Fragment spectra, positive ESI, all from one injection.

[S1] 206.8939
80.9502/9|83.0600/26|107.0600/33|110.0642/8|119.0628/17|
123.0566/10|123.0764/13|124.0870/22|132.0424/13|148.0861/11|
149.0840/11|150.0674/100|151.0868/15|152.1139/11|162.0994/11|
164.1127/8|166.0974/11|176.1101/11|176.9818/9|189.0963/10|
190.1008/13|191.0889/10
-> No confident formula. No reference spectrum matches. It comes off at 11.9 min.

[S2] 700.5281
86.0944/6|87.9152/6|111.1174/7 (C8H15+)|121.1014/7 (C9H13+)|123.1201/8|
125.0555/6|125.0978/7|137.1292/6|146.9793/6|147.9062/6|
170.1927/6|184.0735/100|185.0905/7|279.2654/10|317.2502/6|
321.1320/6|337.2699/23|339.2881/10 (C21H39O3+)|382.3020/7|487.2135/6|
553.2586/10|561.5325/7
-> Best ion formula, uncertain: C39H75NO7P+. Class: Glycerophospholipids. Confidence 0.57. It comes off at 8.8 min.

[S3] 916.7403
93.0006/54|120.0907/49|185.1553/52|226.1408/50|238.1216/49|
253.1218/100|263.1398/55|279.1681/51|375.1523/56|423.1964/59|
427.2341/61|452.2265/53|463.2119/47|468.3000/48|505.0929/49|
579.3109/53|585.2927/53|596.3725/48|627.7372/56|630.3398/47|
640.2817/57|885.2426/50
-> Best ion formula, uncertain: C59H98NO6+. Some main peaks are unassigned, so the spectrum may be mixed. It comes off at 5.2 min.

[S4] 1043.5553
274.0962/7 (C8H22NO5P2+)|298.7546/8|305.0374/8|337.2721/100 (C21H37O3+)|337.3299/10|
338.2731/17|338.3310/8|339.2787/7|356.1925/8|438.2015/15|
494.3198/19|495.3015/7|496.3298/12|498.3513/8|501.2935/7|
519.1680/10|522.2798/34|523.2866/10|545.2711/8|566.2433/7|
568.2668/13|591.1747/7 (C20H37N2O14P2+)
-> Best ion formula, uncertain: C48H89N2O18P2+. Another ion of the same compound would help confirm this. Confidence 0.52. It comes off at 6.3 min.

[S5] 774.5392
80.9463/11|82.9456/10|120.9658/11|164.0067/11|184.0712/100|
185.0418/11|185.0752/17|195.0101/10|203.1807/11 (C15H23+)|210.1852/11 (C13H24NO+)|
233.0324/13 (C10H11NaO3P+)|265.9626/11|287.2303/12|295.9336/13|328.0047/10|
430.9320/10|437.9343/11|460.9472/10|606.7187/10|634.5194/10|
731.4992/28 (C41H73NaO7P+ loss of C2H5N)|774.5386/16 (C43H78NNaO7P+ (precursor))
-> Best ion formula, uncertain: C43H78NNaO7P+. This spectrum alone may not be enough to confirm it. Confidence 0.61. It comes off at 11.3 min.

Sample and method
Organism: Homo sapiens
Instrument: maXis
Method: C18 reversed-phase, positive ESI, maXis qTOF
Material: sputum
Data set: Cross Sectional CF Sputum Samples
Keywords: cystic fibrosis, sputum
